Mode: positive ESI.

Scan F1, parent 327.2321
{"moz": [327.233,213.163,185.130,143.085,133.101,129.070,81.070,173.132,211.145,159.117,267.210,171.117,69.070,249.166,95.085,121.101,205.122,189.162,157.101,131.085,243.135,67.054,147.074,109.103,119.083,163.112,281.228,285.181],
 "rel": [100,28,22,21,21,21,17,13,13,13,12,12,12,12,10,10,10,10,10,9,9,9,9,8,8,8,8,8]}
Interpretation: Neutral losses: C2H4O2 to 267.210. Low-mass fragments fit 173.132 C13H17+, 171.117 C13H15+, 163.112 C11H15O+, 159.117 C12H15+, 157.101 C12H13+, 143.085 C11H11+, 133.101 C10H13+, 131.085 C10H11+, 129.070 C10H9+, 121.101 C9H13+, 95.085 C7H11+, 81.070 C6H9+, 69.070 C5H9+, 67.054 C5H7+.

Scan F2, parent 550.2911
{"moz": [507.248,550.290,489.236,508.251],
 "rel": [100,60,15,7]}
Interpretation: Probably LPE 22:5, C27H46NO7P, as [M+Na]+.
Peak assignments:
489.236: C25H39NaO6P+
507.248: C25H41NaO7P+
550.290: C27H46NNaO7P+ (precursor)

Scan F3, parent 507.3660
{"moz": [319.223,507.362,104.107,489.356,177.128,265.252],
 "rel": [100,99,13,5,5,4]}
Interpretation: Low-mass fragments fit 104.107 C5H14NO+.

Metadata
Source: Homo sapiens
Mass spectrometer: 6545 Q-TOF LC/MS
Study design: The study tests how chromatographic conditions affect compound identification in untargeted metabolomics of human samples. HILIC and reversed-phase LC were compared while varying injection volume, sample dilution, gradient length and iterative acquisition.
Study: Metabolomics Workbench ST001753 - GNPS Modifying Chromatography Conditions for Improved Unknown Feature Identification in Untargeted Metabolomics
